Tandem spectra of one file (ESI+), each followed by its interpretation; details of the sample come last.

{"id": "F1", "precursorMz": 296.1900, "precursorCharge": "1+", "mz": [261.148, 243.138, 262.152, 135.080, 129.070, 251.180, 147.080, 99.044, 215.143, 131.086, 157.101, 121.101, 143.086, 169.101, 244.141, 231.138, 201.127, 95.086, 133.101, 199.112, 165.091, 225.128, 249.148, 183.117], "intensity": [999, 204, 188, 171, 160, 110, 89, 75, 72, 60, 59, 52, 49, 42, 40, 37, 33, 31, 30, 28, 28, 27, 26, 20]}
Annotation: Small ions: 131.086 C10H11+, 121.101 C9H13+. No formula scored well. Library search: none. It comes off at 3.7 min.

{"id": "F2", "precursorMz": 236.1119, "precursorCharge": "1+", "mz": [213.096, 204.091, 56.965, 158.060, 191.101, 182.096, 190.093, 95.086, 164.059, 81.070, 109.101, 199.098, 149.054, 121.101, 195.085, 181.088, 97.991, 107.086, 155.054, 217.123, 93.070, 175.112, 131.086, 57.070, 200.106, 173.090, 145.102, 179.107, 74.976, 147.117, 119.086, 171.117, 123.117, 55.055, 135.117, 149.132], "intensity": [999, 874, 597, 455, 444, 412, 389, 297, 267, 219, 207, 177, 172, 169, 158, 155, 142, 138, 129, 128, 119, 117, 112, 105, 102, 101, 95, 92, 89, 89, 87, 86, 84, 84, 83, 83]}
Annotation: Small ions: 171.117 C13H15+, 149.132 C11H17+, 147.117 C11H15+, 145.102 C11H13+, 135.117 C10H15+, 131.086 C10H11+, 123.117 C9H15+, 121.101 C9H13+, 119.086 C9H11+, 109.101 C8H13+, 107.086 C8H11+, 95.086 C7H11+, 93.070 C7H9+, 81.070 C6H9+, 57.070 C4H9+, 55.055 C4H7+. No formula scored well. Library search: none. It comes off at 3.9 min.

{"id": "F3", "precursorMz": 253.1953, "precursorCharge": "1+", "mz": [253.195, 171.117, 197.133, 183.117, 157.101, 235.133, 217.123, 97.101, 193.122, 81.070, 189.127, 95.086, 143.085, 135.080, 172.120, 56.965, 109.101, 211.148, 97.991, 105.070, 155.085, 55.055, 83.086, 133.101, 107.085, 131.086, 181.087, 147.117, 238.172, 169.102, 121.101, 184.121, 69.070, 223.117, 119.086, 159.117], "intensity": [999, 585, 293, 269, 249, 217, 192, 152, 139, 131, 127, 121, 115, 115, 110, 105, 104, 95, 93, 92, 91, 87, 87, 85, 81, 78, 75, 72, 44, 42, 41, 40, 39, 38, 38, 36], "ann": ["C19H25+ (precursor)", "C13H15+", "C15H17+", "C14H15+", "C12H13+", "", "", "C7H13+", "", "C6H9+", "", "C7H11+", "C11H11+", "", "", "", "C8H13+", "C16H19+", "", "C8H9+", "C12H11+", "C4H7+", "C6H11+", "C10H13+", "C8H11+", "C10H11+", "", "C11H15+", "", "C13H13+", "C9H13+", "", "C5H9+", "", "C9H11+", "C12H15+"]}
Annotation: Ion formula probably C19H25+. (p = 0.55). It comes off at 4.0 min.

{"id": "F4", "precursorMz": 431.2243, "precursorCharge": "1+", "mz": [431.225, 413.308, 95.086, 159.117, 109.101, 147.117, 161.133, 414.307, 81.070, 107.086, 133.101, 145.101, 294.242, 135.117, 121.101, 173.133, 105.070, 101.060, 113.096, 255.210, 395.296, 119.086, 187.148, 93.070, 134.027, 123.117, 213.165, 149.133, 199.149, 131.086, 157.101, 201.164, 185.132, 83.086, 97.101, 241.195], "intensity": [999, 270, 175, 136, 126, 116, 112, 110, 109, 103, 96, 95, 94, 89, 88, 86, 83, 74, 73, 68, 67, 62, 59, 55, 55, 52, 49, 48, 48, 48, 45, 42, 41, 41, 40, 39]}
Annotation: Small ions: 173.133 C13H17+, 161.133 C12H17+, 159.117 C12H15+, 157.101 C12H13+, 149.133 C11H17+, 147.117 C11H15+, 145.101 C11H13+, 135.117 C10H15+, 133.101 C10H13+, 131.086 C10H11+, 123.117 C9H15+, 121.101 C9H13+, 119.086 C9H11+, 109.101 C8H13+, 107.086 C8H11+, 105.070 C8H9+, 97.101 C7H13+, 95.086 C7H11+, 93.070 C7H9+, 83.086 C6H11+, 81.070 C6H9+. No formula scored well. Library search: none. It comes off at 4.1 min.

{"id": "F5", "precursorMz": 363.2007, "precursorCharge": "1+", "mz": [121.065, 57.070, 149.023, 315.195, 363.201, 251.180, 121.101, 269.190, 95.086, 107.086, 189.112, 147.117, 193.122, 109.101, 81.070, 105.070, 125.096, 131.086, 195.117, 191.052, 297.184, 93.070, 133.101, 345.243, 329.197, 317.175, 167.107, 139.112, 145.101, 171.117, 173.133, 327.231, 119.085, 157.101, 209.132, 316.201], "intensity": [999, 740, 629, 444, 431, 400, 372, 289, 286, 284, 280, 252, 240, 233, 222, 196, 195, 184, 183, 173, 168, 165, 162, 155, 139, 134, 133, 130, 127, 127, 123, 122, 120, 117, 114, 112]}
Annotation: Small ions: 173.133 C13H17+, 171.117 C13H15+, 157.101 C12H13+, 147.117 C11H15+, 145.101 C11H13+, 133.101 C10H13+, 131.086 C10H11+, 121.101 C9H13+, 119.085 C9H11+, 109.101 C8H13+, 107.086 C8H11+, 105.070 C8H9+, 95.086 C7H11+, 93.070 C7H9+, 81.070 C6H9+, 57.070 C4H9+. Candidate ion formulas, none certain: C21H31O3S+, score 0.11. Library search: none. It comes off at 4.1 min.

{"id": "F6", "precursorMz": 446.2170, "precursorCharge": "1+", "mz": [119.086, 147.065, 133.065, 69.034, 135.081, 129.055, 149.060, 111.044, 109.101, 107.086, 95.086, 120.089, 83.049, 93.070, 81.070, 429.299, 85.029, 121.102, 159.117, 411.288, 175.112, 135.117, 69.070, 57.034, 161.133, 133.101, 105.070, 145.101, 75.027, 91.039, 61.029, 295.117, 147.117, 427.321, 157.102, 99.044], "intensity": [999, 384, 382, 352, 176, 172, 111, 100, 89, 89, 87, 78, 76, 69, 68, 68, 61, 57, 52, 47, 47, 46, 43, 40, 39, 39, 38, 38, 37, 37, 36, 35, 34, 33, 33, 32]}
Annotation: Small ions: 159.117 C12H15+, 121.102 C9H13+, 119.086 C9H11+, 109.101 C8H13+, 107.086 C8H11+, 95.086 C7H11+, 93.070 C7H9+, 85.029 C4H5O2+, 81.070 C6H9+, 69.034 C4H5O+. Candidate ion formulas, none certain: C24H32NO7+, score 0.41. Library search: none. It comes off at 4.4 min.

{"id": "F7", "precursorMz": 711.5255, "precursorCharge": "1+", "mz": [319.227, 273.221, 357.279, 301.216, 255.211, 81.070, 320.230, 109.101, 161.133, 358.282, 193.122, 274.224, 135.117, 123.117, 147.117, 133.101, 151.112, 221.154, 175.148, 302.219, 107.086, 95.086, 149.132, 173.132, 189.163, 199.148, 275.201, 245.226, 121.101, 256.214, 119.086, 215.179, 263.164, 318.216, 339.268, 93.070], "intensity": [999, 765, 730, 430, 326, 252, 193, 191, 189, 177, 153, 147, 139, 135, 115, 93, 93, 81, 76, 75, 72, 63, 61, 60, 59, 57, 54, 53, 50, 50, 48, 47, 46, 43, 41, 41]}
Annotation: Small ions: 173.132 C13H17+, 161.133 C12H17+, 149.132 C11H17+, 147.117 C11H15+, 135.117 C10H15+, 133.101 C10H13+, 123.117 C9H15+, 121.101 C9H13+, 109.101 C8H13+, 107.086 C8H11+, 95.086 C7H11+, 81.070 C6H9+. No formula scored well. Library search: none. It comes off at 4.4 min.

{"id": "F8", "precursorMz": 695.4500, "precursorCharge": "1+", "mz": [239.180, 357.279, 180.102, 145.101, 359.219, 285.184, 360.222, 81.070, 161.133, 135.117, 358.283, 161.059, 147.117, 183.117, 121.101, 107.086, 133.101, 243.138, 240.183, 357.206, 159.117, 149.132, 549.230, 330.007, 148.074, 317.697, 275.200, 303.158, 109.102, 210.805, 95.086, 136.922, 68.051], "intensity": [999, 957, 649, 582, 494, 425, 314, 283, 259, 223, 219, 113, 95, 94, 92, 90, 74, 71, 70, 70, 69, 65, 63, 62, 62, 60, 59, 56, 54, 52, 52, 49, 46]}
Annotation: Small ions: 161.133 C12H17+, 159.117 C12H15+, 149.132 C11H17+, 147.117 C11H15+, 145.101 C11H13+, 135.117 C10H15+, 133.101 C10H13+, 121.101 C9H13+, 109.102 C8H13+, 107.086 C8H11+, 95.086 C7H11+, 81.070 C6H9+. No formula scored well. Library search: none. It comes off at 4.5 min.

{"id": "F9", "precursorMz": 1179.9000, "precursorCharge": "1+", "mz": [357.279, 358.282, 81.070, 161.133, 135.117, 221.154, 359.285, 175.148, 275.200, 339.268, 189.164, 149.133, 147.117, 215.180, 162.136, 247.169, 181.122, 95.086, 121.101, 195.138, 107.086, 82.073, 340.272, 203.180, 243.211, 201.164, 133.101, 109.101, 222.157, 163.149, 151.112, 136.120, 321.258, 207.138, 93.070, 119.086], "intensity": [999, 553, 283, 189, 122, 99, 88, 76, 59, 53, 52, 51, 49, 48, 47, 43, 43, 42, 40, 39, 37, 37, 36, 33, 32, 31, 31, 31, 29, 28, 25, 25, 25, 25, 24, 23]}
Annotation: Small ions: 161.133 C12H17+, 149.133 C11H17+, 135.117 C10H15+, 81.070 C6H9+. No formula scored well. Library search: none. It comes off at 4.5 min.

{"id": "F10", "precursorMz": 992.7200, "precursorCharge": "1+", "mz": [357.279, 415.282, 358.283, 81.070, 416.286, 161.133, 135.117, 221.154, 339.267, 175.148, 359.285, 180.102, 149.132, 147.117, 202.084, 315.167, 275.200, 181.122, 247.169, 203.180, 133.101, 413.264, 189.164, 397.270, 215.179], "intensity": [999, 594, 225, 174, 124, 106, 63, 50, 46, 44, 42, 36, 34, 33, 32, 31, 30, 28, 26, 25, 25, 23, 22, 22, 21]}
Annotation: Small ions: 161.133 C12H17+, 135.117 C10H15+, 81.070 C6H9+. No formula scored well. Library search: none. It comes off at 4.5 min.

{"id": "F11", "precursorMz": 389.2689, "precursorCharge": "1+", "mz": [325.252, 371.258, 353.248, 215.180, 326.256, 335.237, 372.262, 354.251, 107.086, 147.117, 95.086, 213.164, 119.086, 159.117, 121.101, 161.133, 231.175, 229.159, 133.101, 216.183, 109.101, 307.241, 123.080, 145.101, 211.148, 225.164, 199.148, 149.096, 173.133, 81.070, 243.174, 157.101, 105.070, 93.070, 261.185, 336.239], "intensity": [999, 481, 426, 396, 290, 164, 143, 125, 114, 93, 91, 87, 86, 86, 74, 73, 72, 72, 71, 70, 68, 68, 67, 67, 65, 65, 59, 58, 55, 54, 53, 51, 49, 46, 43, 42], "ann": ["C23H33O+", "C24H35O3+", "C24H33O2+", "C16H23+", "", "C24H31O+", "", "", "C8H11+", "C11H15+", "C7H11+", "C16H21+", "C9H11+", "C12H15+", "C9H13+", "C12H17+", "C16H23O+", "C16H21O+", "C10H13+", "", "C8H13+", "C23H31+", "C8H11O+", "C11H13+", "C16H19+", "C17H21+", "C15H19+", "C10H13O+", "C13H17+", "C6H9+", "C17H23O+", "C12H13+", "C8H9+", "C7H9+", "C17H25O2+", ""]}
Annotation: [M+H]+ of C24H36O4; a weak lead is 3,12-Diketocholanic acid, CC(CCC(=O)O)C1CCC2C3CCC4CC(=O)CCC4(C)C3CC(=O)C12C or something close to it. Class: Steroids and steroid derivatives. (p = 0.52). It comes off at 4.7 min.
Structure candidates for C24H36O4 [M+H]+, most likely first: 0.40 3,12-Diketocholanic acid, CC(CCC(=O)O)C1CCC2C3CCC4CC(=O)CCC4(C)C3CC(=O)C12C; 0.04 7,12-Dioxo-5beta-cholan-24-oic acid, CC(CCC(=O)O)C1CCC2C3C(=O)CC4CCCCC4(C)C3CC(=O)C12C; 0.56 other

{"id": "F12", "precursorMz": 452.3742, "precursorCharge": "1+", "mz": [381.315, 251.180, 399.327, 169.101, 382.319, 145.101, 417.336, 95.086, 81.070, 109.101, 363.305, 159.117, 121.101, 119.086, 299.236, 400.329, 165.091, 107.086, 133.101, 93.070, 281.225, 418.341, 147.117, 149.096, 69.070, 123.117, 225.164, 253.196, 255.211, 183.116, 197.133, 397.312, 135.117, 105.070, 143.086, 173.133], "intensity": [999, 576, 513, 388, 381, 379, 323, 311, 282, 265, 243, 205, 189, 186, 185, 177, 176, 174, 166, 159, 149, 149, 145, 143, 139, 135, 127, 124, 121, 119, 117, 115, 107, 107, 104, 100], "ann": ["C27H41O+", "", "C27H43O2+", "C13H13+", "", "C11H13+", "C27H45O3+", "C7H11+", "C6H9+", "C8H13+", "C27H39+", "C12H15+", "C9H13+", "C9H11+", "", "", "C10H13O2+", "C8H11+", "C10H13+", "C7H9+", "", "", "C11H15+", "C10H13O+", "C5H9+", "C9H15+", "C17H21+", "", "", "C14H15+", "C15H17+", "", "C10H15+", "C8H9+", "C11H11+", "C13H17+"]}
Annotation: Likely formula C27H46O4 ([M+NH4]+, ion C27H50NO4+). Class: Steroids and steroid derivatives. (p = 0.90). It comes off at 4.9 min.
Structure candidates for C27H46O4 [M+NH4]+, most likely first: 0.08 CC(CO)CCCC(C)C1CCC2C3C(O)C=C4CC(O)CCC4(C)C3CC(O)C12C; 0.05 5-Cholestene-3beta,7alpha,12alpha,25-tetrol, CC(CCCC(C)(C)O)C1CCC2C3C(O)C=C4CC(O)CCC4(C)C3CC(O)C12C; 0.87 other

{"id": "F13", "precursorMz": 373.2355, "precursorCharge": "1+", "mz": [373.237, 355.225, 355.264, 95.086, 107.086, 59.061, 81.070, 161.133, 147.117, 135.117, 109.101, 159.117, 133.101, 121.101, 119.085, 357.278, 356.226, 145.101, 105.070, 356.267, 337.251, 83.086, 67.055, 215.179, 93.070, 99.081, 177.128, 123.117, 69.070, 195.138, 185.132, 149.132, 173.132, 149.096, 97.065, 213.164], "intensity": [999, 509, 454, 283, 277, 238, 231, 192, 190, 189, 186, 183, 178, 162, 161, 147, 146, 142, 137, 137, 126, 126, 125, 122, 116, 78, 78, 77, 77, 75, 74, 70, 69, 67, 62, 59], "ann": ["C21H34NaO4+ (precursor)", "C21H32NaO3+", "", "C7H11+", "C8H11+", "", "C6H9+", "C12H17+", "C11H15+", "C10H15+", "C8H13+", "C12H15+", "C10H13+", "C9H13+", "C9H11+", "", "", "C11H13+", "C8H9+", "", "", "C6H11+", "C5H7+", "C16H23+", "C7H9+", "C6H11O+", "C12H17O+", "C9H15+", "C5H9+", "C12H19O2+", "C14H17+", "C11H17+", "C13H17+", "C10H13O+", "C6H9O+", "C16H21+"]}
Annotation: Ion formula probably C21H34NaO4+. (p = 0.55). It comes off at 4.9 min.

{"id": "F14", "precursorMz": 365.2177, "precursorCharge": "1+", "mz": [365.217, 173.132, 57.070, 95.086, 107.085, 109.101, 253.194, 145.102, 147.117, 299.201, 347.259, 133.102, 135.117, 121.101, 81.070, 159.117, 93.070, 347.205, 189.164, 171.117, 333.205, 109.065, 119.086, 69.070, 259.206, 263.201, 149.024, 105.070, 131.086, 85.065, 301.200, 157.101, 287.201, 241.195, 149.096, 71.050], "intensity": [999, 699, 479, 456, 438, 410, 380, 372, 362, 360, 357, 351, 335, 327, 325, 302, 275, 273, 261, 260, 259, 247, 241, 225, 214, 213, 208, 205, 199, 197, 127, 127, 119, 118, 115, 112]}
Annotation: Candidate ion formulas, none certain: C17H33O8+, score 0.81; C18H29N4O4+, score 0.16. If right, neutral C17H32O8, [M+H]+. Assuming C17H33O8+: main product ions: 347.205 C17H31O7+, 301.200 C16H29O5+, 189.164 C14H21+, 173.132 C13H17+, 171.117 C13H15+, 159.117 C12H15+, 157.101 C12H13+, 149.096 C10H13O+, 149.024 C8H5O3+, 147.117 C11H15+, 145.102 C11H13+, 135.117 C10H15+, 133.102 C10H13+, 131.086 C10H11+, 121.101 C9H13+, 119.086 C9H11+, 109.101 C8H13+, 109.065 C7H9O+, 107.085 C8H11+, 105.070 C8H9+, 95.086 C7H11+, 93.070 C7H9+, 85.065 C5H9O+, 81.070 C6H9+, 71.050 C4H7O+, 69.070 C5H9+, 57.070 C4H9+. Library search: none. It comes off at 4.9 min.

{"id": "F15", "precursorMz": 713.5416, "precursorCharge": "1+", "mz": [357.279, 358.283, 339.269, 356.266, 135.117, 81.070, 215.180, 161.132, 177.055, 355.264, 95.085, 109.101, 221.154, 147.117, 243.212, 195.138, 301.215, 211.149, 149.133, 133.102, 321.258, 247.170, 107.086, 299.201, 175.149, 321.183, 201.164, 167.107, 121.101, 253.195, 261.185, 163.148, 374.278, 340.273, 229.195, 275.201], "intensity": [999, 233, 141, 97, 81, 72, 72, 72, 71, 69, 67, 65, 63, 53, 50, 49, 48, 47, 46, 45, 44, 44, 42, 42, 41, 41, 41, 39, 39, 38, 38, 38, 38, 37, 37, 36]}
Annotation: Small ions: 161.132 C12H17+, 147.117 C11H15+, 135.117 C10H15+, 109.101 C8H13+, 95.085 C7H11+, 81.070 C6H9+. No formula scored well. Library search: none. It comes off at 5.0 min.

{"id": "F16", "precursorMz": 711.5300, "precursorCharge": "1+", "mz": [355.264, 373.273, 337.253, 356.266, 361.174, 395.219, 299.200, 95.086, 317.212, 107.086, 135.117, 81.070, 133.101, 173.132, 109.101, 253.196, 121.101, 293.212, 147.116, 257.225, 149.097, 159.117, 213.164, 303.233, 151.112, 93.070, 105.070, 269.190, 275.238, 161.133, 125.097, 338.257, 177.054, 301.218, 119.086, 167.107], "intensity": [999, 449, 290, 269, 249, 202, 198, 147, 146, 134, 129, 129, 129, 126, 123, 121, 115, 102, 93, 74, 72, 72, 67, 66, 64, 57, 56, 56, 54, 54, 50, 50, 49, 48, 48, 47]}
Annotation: Small ions: 173.132 C13H17+, 161.133 C12H17+, 159.117 C12H15+, 149.097 C10H13O+, 135.117 C10H15+, 133.101 C10H13+, 121.101 C9H13+, 109.101 C8H13+, 107.086 C8H11+, 105.070 C8H9+, 95.086 C7H11+, 93.070 C7H9+, 81.070 C6H9+. No formula scored well. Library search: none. It comes off at 5.0 min.

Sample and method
Organism: Rattus norvegicus
MS platform: Q Exactive
Material: feces
Title: ONR RatStudy
Tags: Sleep Deprivation
